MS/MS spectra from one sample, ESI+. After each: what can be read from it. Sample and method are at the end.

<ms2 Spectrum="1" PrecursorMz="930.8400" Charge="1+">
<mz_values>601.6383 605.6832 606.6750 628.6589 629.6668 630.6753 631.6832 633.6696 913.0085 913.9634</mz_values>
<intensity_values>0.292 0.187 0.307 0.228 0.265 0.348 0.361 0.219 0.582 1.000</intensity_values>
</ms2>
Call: Best ion formula, uncertain: C59H110NO6+. What was isolated is the M+2 isotope of that ion. It comes off at 1703 s.

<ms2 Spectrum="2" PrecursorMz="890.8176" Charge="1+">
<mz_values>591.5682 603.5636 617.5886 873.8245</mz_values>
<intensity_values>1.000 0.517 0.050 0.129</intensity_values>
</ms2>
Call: Best ion formula, uncertain: C56H108NO6+. This scan alone may not settle the call. It comes off at 1700 s.

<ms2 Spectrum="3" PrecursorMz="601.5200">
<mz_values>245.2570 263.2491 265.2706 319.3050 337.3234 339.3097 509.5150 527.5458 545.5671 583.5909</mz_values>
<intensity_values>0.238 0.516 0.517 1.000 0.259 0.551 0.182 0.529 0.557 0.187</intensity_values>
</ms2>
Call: Best ion formula, uncertain: C39H69O4+. Some main peaks are unassigned, so the spectrum may be mixed. It comes off at 1702 s.

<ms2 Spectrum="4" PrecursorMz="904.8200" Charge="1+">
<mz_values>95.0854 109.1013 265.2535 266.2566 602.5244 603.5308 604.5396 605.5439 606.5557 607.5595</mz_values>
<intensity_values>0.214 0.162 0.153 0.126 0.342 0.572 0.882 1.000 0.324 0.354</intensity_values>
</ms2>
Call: Best ion formula, uncertain: C57H108NO6+. What was isolated is the M+2 isotope of that ion. It comes off at 1696 s.

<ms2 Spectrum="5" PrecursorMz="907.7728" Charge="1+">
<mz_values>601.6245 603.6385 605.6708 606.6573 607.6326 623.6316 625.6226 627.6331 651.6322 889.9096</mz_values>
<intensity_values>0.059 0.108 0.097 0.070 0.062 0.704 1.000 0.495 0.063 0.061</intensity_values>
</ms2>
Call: Composition C57H104NaO6+; not identified further. This scan alone may not settle the call. It comes off at 1700 s.

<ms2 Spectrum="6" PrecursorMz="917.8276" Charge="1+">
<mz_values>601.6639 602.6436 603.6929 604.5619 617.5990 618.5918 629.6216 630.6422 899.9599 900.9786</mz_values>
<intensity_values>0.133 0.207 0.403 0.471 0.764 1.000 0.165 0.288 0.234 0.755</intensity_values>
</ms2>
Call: Best ion formula, uncertain: C57H109N2O6+. Another ion of the same compound would help confirm this. It comes off at 1698 s.

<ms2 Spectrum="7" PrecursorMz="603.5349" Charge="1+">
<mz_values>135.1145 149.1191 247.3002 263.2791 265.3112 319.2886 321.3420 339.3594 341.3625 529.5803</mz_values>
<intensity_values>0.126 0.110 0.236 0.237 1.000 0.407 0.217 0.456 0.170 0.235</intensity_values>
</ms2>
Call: Best ion formula, uncertain: C39H71O4+. It comes off at 1698 s.

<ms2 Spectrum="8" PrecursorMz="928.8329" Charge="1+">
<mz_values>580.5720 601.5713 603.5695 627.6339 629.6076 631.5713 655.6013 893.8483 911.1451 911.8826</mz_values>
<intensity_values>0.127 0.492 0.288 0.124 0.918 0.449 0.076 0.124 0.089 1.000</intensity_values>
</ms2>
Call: Best ion formula, uncertain: C59H110NO6+. This scan alone may not settle the call. It comes off at 1697 s.

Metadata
Organism or sample type: Homo sapiens
Mass spectrometer: LTQ Velos ETD
Preparation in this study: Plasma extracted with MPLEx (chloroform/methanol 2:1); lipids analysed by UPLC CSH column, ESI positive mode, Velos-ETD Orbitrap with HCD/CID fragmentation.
Method: LC-MS/MS lipidomics, positive mode
Material: blood plasma
Data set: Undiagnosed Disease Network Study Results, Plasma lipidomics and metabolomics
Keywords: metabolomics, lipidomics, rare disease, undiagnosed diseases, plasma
